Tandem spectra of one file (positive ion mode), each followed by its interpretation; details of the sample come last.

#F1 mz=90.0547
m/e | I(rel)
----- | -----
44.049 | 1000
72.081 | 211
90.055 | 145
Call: Tentatively Alanine, CC(N)C(=O)O (C3H7NO2, [M+H]+). Estimated probability 0.51. Retention time: 1.6 min. Collision energy 50.
Assigned peaks: m/z 90.055 C3H8NO2+ precursor | m/z 44.049 C2H6N+ (loss of CH2O2)
Structure candidates for C3H7NO2 [M+H]+, most likely first: Alanine, CC(N)C(=O)O 0.51 | Sarcosine, CNCC(=O)O 0.13 | something else 0.36

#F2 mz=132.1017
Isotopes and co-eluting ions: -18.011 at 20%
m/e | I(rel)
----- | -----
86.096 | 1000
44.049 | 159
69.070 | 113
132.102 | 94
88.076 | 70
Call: [M+H]+ of C6H13NO2; probably Leucine, CC(C)CC(N)C(=O)O or a near isomer. Class: Carboxylic acids and derivatives. Estimated probability 0.82. Retention time: 1.6 min. Collision energy 50.
Assigned peaks: m/z 132.102 C6H14NO2+ precursor | m/z 88.076 C4H10NO+ (loss of C2H4O) | m/z 86.096 C5H12N+ (loss of CH2O2) | m/z 69.070 C5H9+ (loss of CH5NO2) | m/z 44.049 C2H6N+ (loss of C4H8O2)
Structure candidates for C6H13NO2 [M+H]+, most likely first: Leucine, CC(C)CC(N)C(=O)O 0.82 | something else 0.18

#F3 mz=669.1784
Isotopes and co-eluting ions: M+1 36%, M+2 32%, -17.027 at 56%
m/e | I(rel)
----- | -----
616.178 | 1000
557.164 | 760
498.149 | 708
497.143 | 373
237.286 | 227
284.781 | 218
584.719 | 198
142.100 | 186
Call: Candidate ion formulas, none certain: C31H34NaO15+ (65% of fragment height); C27H38ClO17+ (65% of fragment height). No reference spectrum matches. Retention time: 1.6 min. Collision energy 50.

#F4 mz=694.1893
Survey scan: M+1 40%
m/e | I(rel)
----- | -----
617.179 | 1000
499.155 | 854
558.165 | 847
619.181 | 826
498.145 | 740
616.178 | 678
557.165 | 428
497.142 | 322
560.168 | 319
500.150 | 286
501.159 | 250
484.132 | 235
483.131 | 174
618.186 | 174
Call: No formula scored well. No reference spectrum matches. Retention time: 1.6 min. Collision energy 50.

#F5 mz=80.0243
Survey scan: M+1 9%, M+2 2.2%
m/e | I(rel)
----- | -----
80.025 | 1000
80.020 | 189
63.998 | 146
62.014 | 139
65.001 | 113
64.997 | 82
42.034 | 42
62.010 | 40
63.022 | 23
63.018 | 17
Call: Ion formula C2H7OS+; adduct and structure open. The selected precursor is its M+1 isotope peak. Retention time: 1.6 min. Collision energy 50.

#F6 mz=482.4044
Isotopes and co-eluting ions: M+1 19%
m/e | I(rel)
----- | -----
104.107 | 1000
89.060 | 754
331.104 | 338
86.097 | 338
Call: Tentative composition C25H56NO7+. A better scan would help confirm this. Estimated probability 0.74. Retention time: 1.7 min. Collision energy 50.

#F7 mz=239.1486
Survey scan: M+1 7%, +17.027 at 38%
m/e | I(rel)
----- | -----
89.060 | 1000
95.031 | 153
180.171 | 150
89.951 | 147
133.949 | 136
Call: Ion C10H23O6+, likely [M+H]+ of C10H22O6; structure open. Estimated probability 0.77. Retention time: 1.7 min. Collision energy 50.
Assigned peaks: m/z 89.060 C4H9O2+
Structure candidates for C10H22O6 [M+H]+, most likely first: pentaethylene glycol, OCCOCCOCCOCCOCCO 0.48 | something else 0.52

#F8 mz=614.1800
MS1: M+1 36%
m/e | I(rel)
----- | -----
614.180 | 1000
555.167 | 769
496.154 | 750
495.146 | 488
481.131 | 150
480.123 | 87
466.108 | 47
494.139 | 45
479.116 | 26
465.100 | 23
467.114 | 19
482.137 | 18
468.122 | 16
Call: Tentatively 5'-Methylthioinosine, CSCC1OC(n2cnc3c(=O)[nH]cnc32)C(O)C1O (C11H14N4O4S, [2M+NH4]+). This ion alone may not settle the call. Estimated probability 0.52. Retention time: 1.6 min. Collision energy 50.
Assigned peaks: m/z 614.180 C22H32N9O8S2+ precursor | m/z 496.154 C18H26N9O4S2+ | m/z 494.139 C18H24N9O4S2+ | m/z 480.123 C17H22N9O4S2+

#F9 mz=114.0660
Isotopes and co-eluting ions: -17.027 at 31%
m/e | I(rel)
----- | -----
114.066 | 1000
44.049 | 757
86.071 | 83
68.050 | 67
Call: Likely Creatinine, CN1CC(=O)NC1=N (C4H7N3O, [M+H]+). Estimated probability 0.84. Retention time: 1.6 min. Collision energy 50.
Assigned peaks: m/z 114.066 C4H8N3O+ precursor | m/z 86.071 C3H8N3+ (loss of CO) | m/z 44.049 C2H6N+ (loss of C2H2N2O)
Structure candidates for C4H7N3O [M+H]+, most likely first: Creatinine, CN1CC(=O)NC1=N 0.84 | something else 0.16

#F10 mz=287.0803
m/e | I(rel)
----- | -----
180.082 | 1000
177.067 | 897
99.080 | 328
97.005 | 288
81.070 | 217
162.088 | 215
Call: Tentative composition C9H21O6P2+. Estimated probability 0.70. The spectrum may be mixed. Retention time: 1.7 min. Collision energy 50.
Assigned peaks: m/z 177.067 C7H14O3P+ | m/z 99.080 C6H11O+ | m/z 97.005 CH6O3P+ | m/z 81.070 C6H9+
Structure candidates for C9H20O6P2 [M+H]+, most likely first: CCC1(COP(C)(=O)OC)COP(C)(=O)OC1 0.37 | something else 0.63

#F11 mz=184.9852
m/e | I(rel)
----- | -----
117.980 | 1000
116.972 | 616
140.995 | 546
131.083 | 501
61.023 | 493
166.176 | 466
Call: Likely inorganic or metal-containing ion. A better scan would help confirm this. Estimated probability 0.78. Retention time: 1.6 min. Collision energy 50.

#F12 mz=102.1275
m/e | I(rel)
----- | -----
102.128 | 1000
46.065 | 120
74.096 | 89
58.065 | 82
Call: Tentatively Triethylamine, CCN(CC)CC or a related isomer (C6H15N, [M+H]+). Estimated probability 0.51. Retention time: 1.6 min. Collision energy 50.
Assigned peaks: m/z 102.128 C6H16N+ precursor | m/z 74.096 C4H12N+ (loss of C2H4) | m/z 58.065 C3H8N+ (loss of C3H8) | m/z 46.065 C2H8N+ (loss of C4H8)
Structure candidates for C6H15N [M+H]+, most likely first: Triethylamine, CCN(CC)CC 0.48 | something else 0.52

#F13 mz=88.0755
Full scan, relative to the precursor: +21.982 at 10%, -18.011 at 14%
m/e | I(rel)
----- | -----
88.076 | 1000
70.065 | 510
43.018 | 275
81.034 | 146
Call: Ion C4H10NO+, likely [M+H]+ of C4H9NO; structure open. Estimated probability 0.89. Retention time: 1.7 min. Collision energy 50.
Assigned peaks: m/z 88.076 C4H10NO+ precursor | m/z 70.065 C4H8N+ (loss of H2O) | m/z 43.018 C2H3O+ (loss of C2H7N)
Structure candidates for C4H9NO [M+H]+, most likely first: 2-(1-Aziridinyl)ethanol, OCCN1CC1 0.32 | 3-aminobut-3-en-2-ol, C=C(N)C(C)O 0.05 | (1-methylaziridin-2-yl)methanol, CN1CC1CO 0.03 | something else 0.60

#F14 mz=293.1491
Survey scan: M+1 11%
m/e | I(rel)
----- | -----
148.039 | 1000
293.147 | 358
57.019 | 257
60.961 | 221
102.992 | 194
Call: Tentative composition C15H21N2O4+. A better scan would help confirm this. Estimated probability 0.87. Retention time: 1.7 min. Collision energy 50.
Assigned peaks: m/z 293.147 C15H21N2O4+ precursor | m/z 148.039 C8H6NO2+

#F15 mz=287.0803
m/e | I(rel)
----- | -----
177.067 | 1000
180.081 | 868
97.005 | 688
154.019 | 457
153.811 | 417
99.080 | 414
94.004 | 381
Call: Tentatively CCC1(COP(C)(=O)OC)COP(C)(=O)OC1 (C9H20O6P2, [M+H]+). A better scan would help confirm this. Estimated probability 0.66. The spectrum may be mixed. Retention time: 1.6 min. Collision energy 50.
Assigned peaks: m/z 177.067 C7H14O3P+ | m/z 99.080 C6H11O+ | m/z 97.005 CH6O3P+
Structure candidates for C9H20O6P2 [M+H]+, most likely first: CCC1(COP(C)(=O)OC)COP(C)(=O)OC1 0.66 | something else 0.34

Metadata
Mass spectrometer: Thermo Orbitrap Exploris 240
Run type: pooled QC
Sample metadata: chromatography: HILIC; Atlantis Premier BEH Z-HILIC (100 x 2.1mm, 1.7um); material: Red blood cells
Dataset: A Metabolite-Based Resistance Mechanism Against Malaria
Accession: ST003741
